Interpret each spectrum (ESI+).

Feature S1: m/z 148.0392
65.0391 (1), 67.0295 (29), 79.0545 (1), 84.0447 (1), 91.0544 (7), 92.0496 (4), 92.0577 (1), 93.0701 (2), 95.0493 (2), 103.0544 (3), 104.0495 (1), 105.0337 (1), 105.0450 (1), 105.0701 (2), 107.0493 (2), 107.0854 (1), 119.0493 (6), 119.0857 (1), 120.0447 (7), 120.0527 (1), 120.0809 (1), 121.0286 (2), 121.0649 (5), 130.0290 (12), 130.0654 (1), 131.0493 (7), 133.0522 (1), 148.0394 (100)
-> The ion is C8H6NO2+. It comes off at 0.1 min.

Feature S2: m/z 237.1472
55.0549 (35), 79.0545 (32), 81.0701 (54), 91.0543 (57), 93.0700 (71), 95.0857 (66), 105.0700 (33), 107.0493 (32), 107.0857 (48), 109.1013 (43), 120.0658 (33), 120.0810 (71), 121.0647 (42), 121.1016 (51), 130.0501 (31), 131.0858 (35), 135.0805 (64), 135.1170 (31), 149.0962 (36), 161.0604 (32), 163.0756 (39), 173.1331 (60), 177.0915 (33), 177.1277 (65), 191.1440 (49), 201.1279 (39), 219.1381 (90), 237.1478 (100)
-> Small ions: 173.1331 C13H17+, 135.1170 C10H15+, 131.0858 C10H11+, 121.1016 C9H13+, 109.1013 C8H13+, 107.0857 C8H11+, 105.0700 C8H9+, 95.0857 C7H11+, 93.0700 C7H9+, 91.0543 C7H7+, 81.0701 C6H9+, 79.0545 C6H7+, 55.0549 C4H7+. No confident formula. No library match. It comes off at 0.1 min.

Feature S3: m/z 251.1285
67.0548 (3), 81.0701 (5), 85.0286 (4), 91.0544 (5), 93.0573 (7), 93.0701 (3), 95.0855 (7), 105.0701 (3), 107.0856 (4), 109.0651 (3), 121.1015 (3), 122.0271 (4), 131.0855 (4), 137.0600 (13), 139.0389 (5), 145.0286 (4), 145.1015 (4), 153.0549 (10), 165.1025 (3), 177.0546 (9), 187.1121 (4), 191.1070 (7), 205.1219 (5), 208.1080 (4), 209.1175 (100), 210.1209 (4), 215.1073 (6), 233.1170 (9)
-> Likely magnesium adduct ion: MgC14H17N3+. Estimated probability 0.52. It comes off at 0.1 min.

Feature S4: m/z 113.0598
55.0185 (5, C3H3O+ loss of C3H6O), 55.0549 (5, C4H7+ loss of C2H2O2), 57.0341 (14, C3H5O+ loss of C3H4O), 57.0578 (10), 57.0704 (6, C4H9+ loss of C2O2), 67.0183 (5, C4H3O+ loss of C2H6O), 67.0547 (61, C5H7+ loss of CH2O2), 68.0499 (5), 69.0340 (10, C4H5O+ loss of C2H4O), 69.0452 (26), 69.0703 (8, C5H9+ loss of CO2), 70.0292 (7), 70.0485 (3), 71.0496 (100, C4H7O+ loss of C2H2O), 72.0812 (4), 83.0607 (35), 84.0684 (16), 85.0286 (16, C4H5O2+ loss of C2H4), 85.0650 (10, C5H9O+ loss of CO), 85.0762 (4), 86.0604 (5), 95.0129 (14), 95.0493 (25, C6H7O+ loss of H2O), 95.0605 (11), 95.0856 (24), 97.0398 (6), 111.0554 (41), 113.0598 (25, C6H9O2+ (precursor))
-> Ion C6H9O2+, likely [M+H]+ of C6H8O2; structure open. Estimated probability 0.80. It comes off at 0.1 min.

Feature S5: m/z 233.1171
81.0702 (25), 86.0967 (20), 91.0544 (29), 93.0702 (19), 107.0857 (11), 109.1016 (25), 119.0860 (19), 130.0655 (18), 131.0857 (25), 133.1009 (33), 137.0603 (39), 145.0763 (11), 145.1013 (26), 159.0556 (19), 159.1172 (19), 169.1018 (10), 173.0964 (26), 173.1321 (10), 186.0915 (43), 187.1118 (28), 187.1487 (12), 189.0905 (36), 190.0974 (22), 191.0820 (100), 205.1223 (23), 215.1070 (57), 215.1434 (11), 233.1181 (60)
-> Neutral losses: H2O to 215.1070, CO to 205.1223, CH2O2 to 187.1118, C2H4O2 to 173.0964. Small ions: 169.1018 C13H13+, 159.1172 C12H15+, 145.1013 C11H13+, 133.1009 C10H13+, 131.0857 C10H11+, 119.0860 C9H11+, 109.1016 C8H13+, 107.0857 C8H11+, 93.0702 C7H9+, 91.0544 C7H7+, 86.0967 C5H12N+, 81.0702 C6H9+. No confident formula. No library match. It comes off at 0.1 min.

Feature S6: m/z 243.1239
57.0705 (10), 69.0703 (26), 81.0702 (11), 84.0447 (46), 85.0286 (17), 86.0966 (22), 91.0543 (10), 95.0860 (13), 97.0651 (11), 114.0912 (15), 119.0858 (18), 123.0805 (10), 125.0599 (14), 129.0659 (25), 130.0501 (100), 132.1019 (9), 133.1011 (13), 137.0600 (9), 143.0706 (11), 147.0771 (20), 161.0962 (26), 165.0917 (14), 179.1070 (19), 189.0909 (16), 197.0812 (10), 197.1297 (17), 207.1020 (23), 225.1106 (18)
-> Neutral losses: 2 H2O to 207.1020, CH2O2 + H2O to 179.1070, C6H10O4 to 97.0651, C6H10O5 to 81.0702. Small ions: 133.1011 C10H13+, 119.0858 C9H11+, 95.0860 C7H11+, 91.0543 C7H7+, 86.0966 C5H12N+, 85.0286 C4H5O2+, 84.0447 C4H6NO+, 81.0702 C6H9+, 69.0703 C5H9+, 57.0705 C4H9+. No confident formula. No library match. It comes off at 0.1 min.

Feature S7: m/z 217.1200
55.0184 (14, C3H3O+ loss of C11H14O), 55.0548 (9, C4H7+ loss of C10H10O2), 56.0500 (100), 69.0703 (19, C5H9+ loss of C9H8O2), 76.0396 (17), 79.0544 (15, C6H7+ loss of C8H10O2), 81.0702 (15, C6H9+ loss of C8H8O2), 83.0606 (9), 83.0859 (9, C6H11+ loss of C8H6O2), 91.0544 (24, C7H7+ loss of C7H10O2), 93.0701 (21, C7H9+ loss of C7H8O2), 95.0494 (15, C6H7O+ loss of C8H10O), 95.0857 (18, C7H11+ loss of C7H6O2), 97.0648 (14, C6H9O+ loss of C8H8O), 97.0762 (21), 97.1014 (16, C7H13+ loss of C7H4O2), 105.0338 (17, C7H5O+ loss of C7H12O), 125.0600 (14, C7H9O2+ loss of C7H8), 125.0963 (16, C8H13O+ loss of C6H4O), 135.0805 (17, C9H11O+ loss of C5H6O), 141.0661 (64), 143.0705 (40), 153.0914 (20, C9H13O2+ loss of C5H4), 157.1018 (25, C12H13+ loss of C2H4O2), 171.0805 (22, C12H11O+ loss of C2H6O), 171.1172 (23, C13H15+ loss of CH2O2), 199.1126 (14, C14H15O+ loss of H2O), 217.1228 (58, C14H17O2+ (precursor))
-> Ion formula probably C14H17O2+. Estimated probability 0.85. It comes off at 0.2 min.

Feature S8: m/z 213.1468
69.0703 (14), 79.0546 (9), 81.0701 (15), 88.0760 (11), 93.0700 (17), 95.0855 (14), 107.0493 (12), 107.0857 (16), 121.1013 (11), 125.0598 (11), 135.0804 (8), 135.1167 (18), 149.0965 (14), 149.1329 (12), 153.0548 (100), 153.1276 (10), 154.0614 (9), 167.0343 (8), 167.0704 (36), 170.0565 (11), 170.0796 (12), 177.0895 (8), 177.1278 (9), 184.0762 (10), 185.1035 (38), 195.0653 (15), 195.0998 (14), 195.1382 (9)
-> Ion formula probably C12H21O3+. Some main peaks are unassigned, so the spectrum may be mixed. It comes off at 0.2 min.

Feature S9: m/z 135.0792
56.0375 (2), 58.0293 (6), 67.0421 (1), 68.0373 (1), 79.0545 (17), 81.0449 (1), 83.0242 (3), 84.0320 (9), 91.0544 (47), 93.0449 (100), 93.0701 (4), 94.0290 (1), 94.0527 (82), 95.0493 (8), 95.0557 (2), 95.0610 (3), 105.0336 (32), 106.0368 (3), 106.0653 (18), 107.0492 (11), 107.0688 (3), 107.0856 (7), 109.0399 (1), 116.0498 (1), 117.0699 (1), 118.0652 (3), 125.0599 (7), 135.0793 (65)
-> Neutral losses: C2H4 to 107.0492. Small ions: 107.0856 C8H11+, 106.0653 C7H8N+, 93.0449 C5H5N2+, 91.0544 C7H7+, 79.0545 C6H7+. No confident formula. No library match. It comes off at 0.2 min.

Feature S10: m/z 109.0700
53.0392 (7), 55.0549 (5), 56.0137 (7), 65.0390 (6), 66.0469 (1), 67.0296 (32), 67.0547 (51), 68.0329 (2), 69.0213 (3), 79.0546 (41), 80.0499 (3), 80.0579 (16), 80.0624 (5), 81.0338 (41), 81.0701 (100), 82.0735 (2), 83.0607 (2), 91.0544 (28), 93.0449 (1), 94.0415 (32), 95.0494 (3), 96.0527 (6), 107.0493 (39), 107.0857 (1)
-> No confident formula. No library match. It comes off at 0.3 min.

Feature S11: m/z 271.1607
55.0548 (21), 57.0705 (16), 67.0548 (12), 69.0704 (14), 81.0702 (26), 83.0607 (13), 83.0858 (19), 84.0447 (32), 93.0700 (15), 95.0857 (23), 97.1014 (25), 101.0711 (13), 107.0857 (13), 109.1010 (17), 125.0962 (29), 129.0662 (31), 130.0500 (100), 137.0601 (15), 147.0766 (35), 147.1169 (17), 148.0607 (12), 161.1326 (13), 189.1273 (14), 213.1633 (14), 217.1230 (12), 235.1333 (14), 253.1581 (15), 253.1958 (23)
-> Small ions: 101.0711 C4H9N2O+, 84.0447 C4H6NO+, 83.0607 C4H7N2+, 69.0704 C5H9+, 67.0548 C5H7+, 57.0705 C4H9+, 55.0548 C4H7+. No confident formula. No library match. It comes off at 0.3 min.

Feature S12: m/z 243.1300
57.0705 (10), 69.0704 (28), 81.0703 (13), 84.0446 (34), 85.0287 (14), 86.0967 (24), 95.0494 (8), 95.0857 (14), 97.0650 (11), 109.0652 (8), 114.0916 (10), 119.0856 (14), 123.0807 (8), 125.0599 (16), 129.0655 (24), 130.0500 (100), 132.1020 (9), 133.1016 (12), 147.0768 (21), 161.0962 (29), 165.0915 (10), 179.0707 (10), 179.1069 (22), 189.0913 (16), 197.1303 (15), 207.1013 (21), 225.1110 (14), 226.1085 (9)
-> Small ions: 86.0967 C5H12N+, 69.0704 C5H9+. No confident formula. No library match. It comes off at 0.3 min.

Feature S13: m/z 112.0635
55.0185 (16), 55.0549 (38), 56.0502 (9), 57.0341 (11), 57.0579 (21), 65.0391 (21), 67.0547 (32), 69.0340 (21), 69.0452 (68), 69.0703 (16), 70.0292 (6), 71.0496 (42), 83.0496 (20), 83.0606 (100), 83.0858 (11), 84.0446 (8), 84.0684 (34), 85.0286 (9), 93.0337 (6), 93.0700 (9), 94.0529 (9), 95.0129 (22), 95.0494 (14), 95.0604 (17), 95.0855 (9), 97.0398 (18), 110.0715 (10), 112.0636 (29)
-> Neutral losses: CO to 84.0684. Small ions: 97.0398 C4H5N2O+, 95.0604 C5H7N2+, 84.0446 C4H6NO+, 83.0606 C4H7N2+, 70.0292 C3H4NO+, 69.0452 C3H5N2+, 67.0547 C5H7+, 65.0391 C5H5+, 57.0341 C3H5O+, 56.0502 C3H6N+, 55.0549 C4H7+, 55.0185 C3H3O+. No confident formula. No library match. It comes off at 0.3 min.

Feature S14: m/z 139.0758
55.0184 (12, C3H3O+ loss of C5H8O), 55.0548 (13, C4H7+ loss of C4H4O2), 65.0390 (11, C5H5+ loss of C3H6O2), 67.0547 (20, C5H7+ loss of C3H4O2), 69.0339 (6, C4H5O+ loss of C4H6O), 69.0703 (14, C5H9+ loss of C3H2O2), 79.0545 (22, C6H7+ loss of C2H4O2), 81.0213 (7), 81.0702 (9, C6H9+ loss of C2H2O2), 83.0493 (15, C5H7O+ loss of C3H4O), 83.0857 (9, C6H11+ loss of C2O2), 91.0544 (9, C7H7+ loss of CH4O2), 92.0577 (6), 93.0701 (42, C7H9+ loss of CH2O2), 95.0493 (100, C6H7O+ loss of C2H4O), 95.0857 (15, C7H11+ loss of CO2), 97.0286 (15, C5H5O2+ loss of C3H6), 97.0650 (19, C6H9O+ loss of C2H2O), 107.0493 (24, C7H7O+ loss of CH4O), 111.0442 (45, C6H7O2+ loss of C2H4), 111.0555 (16), 111.0805 (9, C7H11O+ loss of CO), 121.0286 (44), 121.0650 (13, C8H9O+ loss of H2O), 121.1012 (9), 122.0604 (5), 125.0235 (10), 139.0755 (19, C8H11O2+ (precursor))
-> Ion C8H11O2+, likely [M+H]+ of C8H10O2; structure open. Estimated probability 0.89. It comes off at 0.3 min.

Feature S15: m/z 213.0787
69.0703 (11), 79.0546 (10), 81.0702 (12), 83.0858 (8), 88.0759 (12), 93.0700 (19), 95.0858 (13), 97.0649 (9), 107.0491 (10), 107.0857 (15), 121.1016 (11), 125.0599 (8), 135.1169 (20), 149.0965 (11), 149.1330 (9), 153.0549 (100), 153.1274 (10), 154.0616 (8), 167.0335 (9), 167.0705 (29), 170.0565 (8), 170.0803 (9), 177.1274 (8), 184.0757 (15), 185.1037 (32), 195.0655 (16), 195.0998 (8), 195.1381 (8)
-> Small ions: 121.1016 C9H13+, 107.0857 C8H11+, 95.0858 C7H11+, 93.0700 C7H9+, 83.0858 C6H11+, 81.0702 C6H9+, 79.0546 C6H7+, 69.0703 C5H9+. No confident formula. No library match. It comes off at 0.4 min.

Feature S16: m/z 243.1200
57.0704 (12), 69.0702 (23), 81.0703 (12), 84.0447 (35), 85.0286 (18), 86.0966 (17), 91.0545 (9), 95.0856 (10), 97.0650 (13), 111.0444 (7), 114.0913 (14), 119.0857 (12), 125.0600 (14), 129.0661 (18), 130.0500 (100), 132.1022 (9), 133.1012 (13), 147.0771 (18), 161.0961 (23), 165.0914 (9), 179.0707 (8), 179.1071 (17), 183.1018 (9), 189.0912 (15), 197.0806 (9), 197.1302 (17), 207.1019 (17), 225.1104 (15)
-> Neutral losses: H2O to 225.1104. Small ions: 133.1012 C10H13+, 119.0857 C9H11+, 91.0545 C7H7+, 86.0966 C5H12N+, 84.0447 C4H6NO+, 81.0703 C6H9+, 69.0702 C5H9+, 57.0704 C4H9+. No confident formula. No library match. It comes off at 0.4 min.

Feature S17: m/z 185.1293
55.0548 (2), 69.0703 (3), 79.0545 (2), 81.0702 (6, C6H9+ loss of C3H8N2O2), 83.0858 (22, C6H11+ loss of C3H6N2O2), 86.0966 (2), 93.0700 (3), 95.0856 (2), 97.0648 (2), 98.0602 (7, C5H8NO+ loss of C4H9NO), 100.0758 (7, C5H10NO+ loss of C4H7NO), 107.0856 (3), 109.0286 (4), 109.0650 (17, C7H9O+ loss of C2H8N2O), 110.0681 (3), 111.0806 (3), 121.1014 (3), 125.0602 (2), 125.1075 (24, C7H13N2+ loss of C2H4O2), 126.0915 (100, C7H12NO+ loss of C2H5NO), 127.0948 (3), 138.0544 (2), 139.1119 (2), 143.1181 (13, C7H15N2O+ loss of C2H2O), 149.0965 (2), 153.0549 (2), 170.0576 (4), 185.1288 (19, C9H17N2O2+ (precursor))
-> Ion C9H17N2O2+, likely [M+H]+ of C9H16N2O2; structure open. Estimated probability 0.81. It comes off at 0.4 min.
Candidates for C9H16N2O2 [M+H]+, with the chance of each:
- N-[3-(2-oxopyrrolidin-1-yl)propyl]acetamide, CC(=O)NCCCN1CCCC1=O: 0.36
- not listed: 0.64

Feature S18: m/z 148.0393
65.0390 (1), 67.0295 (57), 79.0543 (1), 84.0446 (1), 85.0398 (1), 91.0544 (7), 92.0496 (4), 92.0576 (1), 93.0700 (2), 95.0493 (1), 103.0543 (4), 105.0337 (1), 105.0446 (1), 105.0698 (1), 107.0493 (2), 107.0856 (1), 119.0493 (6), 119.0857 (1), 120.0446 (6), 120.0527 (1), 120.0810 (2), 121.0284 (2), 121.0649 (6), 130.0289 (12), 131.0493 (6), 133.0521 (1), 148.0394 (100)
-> The ion is C8H6NO2+. It comes off at 0.4 min.

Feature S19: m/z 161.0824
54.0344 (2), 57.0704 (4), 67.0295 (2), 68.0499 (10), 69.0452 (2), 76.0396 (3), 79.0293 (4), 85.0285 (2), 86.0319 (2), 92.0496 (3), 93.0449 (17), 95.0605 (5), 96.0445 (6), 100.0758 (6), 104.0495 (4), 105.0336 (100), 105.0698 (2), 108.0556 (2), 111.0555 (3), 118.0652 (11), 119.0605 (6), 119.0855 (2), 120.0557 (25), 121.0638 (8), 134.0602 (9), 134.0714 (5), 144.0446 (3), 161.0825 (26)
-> Ion C8H9N4+, likely [M+H]+ of C8H8N4; structure open. It comes off at 0.4 min.

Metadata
Source: Homo sapiens
Mass spectrometer: Q Exactive
Preparation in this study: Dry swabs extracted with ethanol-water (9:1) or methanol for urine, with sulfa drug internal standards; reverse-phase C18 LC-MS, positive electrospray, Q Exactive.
Material: urine
Extract: methanol
Clinical group: healthy
Method: C18 positive ESI, Q Exactive
Dataset: Amerindians UrbanizationGradient
